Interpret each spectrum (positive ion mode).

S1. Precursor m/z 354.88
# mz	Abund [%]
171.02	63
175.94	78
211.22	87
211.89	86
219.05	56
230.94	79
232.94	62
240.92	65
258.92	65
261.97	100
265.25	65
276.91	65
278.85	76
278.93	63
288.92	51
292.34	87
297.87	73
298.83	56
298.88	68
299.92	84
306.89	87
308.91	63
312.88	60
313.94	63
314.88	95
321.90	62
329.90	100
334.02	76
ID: Reads as inorganic or metal-containing ion. Retention time: 2971 s.

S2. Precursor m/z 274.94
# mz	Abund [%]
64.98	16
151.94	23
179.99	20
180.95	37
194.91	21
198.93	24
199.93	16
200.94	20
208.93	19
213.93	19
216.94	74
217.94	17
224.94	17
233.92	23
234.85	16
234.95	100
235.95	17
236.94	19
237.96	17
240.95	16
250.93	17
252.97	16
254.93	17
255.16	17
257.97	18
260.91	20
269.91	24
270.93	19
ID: Reads as inorganic or metal-containing ion. Retention time: 2977 s.

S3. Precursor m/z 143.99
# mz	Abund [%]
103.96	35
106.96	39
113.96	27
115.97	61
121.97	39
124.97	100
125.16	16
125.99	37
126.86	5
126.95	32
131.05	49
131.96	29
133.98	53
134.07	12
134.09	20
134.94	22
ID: Reads as inorganic or metal-containing ion. Retention time: 2977 s.

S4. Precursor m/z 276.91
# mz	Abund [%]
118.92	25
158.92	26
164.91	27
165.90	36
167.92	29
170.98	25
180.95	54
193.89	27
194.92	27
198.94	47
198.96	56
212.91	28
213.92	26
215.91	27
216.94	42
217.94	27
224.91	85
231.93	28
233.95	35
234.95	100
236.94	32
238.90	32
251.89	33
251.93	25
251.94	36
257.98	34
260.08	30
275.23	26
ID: Reads as inorganic or metal-containing ion. Retention time: 2986 s.

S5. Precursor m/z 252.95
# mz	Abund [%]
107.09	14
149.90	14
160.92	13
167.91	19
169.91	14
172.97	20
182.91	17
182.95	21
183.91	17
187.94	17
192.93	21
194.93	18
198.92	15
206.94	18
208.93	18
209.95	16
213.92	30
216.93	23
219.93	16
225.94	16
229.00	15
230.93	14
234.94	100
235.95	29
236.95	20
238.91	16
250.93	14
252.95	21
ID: Reads as inorganic or metal-containing ion. Retention time: 2988 s.

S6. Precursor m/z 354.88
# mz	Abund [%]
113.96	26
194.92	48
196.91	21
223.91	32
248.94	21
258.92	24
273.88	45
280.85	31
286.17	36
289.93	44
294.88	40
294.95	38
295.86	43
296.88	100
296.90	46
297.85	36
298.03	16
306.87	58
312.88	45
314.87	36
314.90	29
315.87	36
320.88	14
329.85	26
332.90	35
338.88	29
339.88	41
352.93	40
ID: Reads as inorganic or metal-containing ion. Retention time: 2990 s.

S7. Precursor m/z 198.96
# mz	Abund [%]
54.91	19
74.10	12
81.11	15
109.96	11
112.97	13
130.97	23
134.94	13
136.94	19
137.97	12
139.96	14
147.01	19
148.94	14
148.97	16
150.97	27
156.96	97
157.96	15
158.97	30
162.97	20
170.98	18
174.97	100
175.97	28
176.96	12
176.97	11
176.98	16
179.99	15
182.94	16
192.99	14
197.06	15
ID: Reads as inorganic or metal-containing ion. Retention time: 2996 s.

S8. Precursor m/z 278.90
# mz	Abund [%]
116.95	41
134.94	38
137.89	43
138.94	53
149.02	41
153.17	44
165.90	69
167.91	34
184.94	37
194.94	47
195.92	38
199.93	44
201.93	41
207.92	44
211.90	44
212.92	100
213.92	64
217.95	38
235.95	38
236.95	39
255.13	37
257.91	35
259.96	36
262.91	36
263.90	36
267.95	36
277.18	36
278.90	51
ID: Reads as inorganic or metal-containing ion. Retention time: 2997 s.

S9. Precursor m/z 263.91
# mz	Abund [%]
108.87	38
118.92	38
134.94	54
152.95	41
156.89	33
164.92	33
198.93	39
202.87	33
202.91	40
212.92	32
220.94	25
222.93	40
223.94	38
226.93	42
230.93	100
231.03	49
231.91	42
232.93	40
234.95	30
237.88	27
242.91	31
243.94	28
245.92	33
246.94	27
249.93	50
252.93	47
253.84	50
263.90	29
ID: Reads as inorganic or metal-containing ion. Retention time: 2999 s.

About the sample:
Species: Mus musculus
Mass spectrometer: maXis
Material: serum
Title: Autism MIA mouse model 20140808
MassIVE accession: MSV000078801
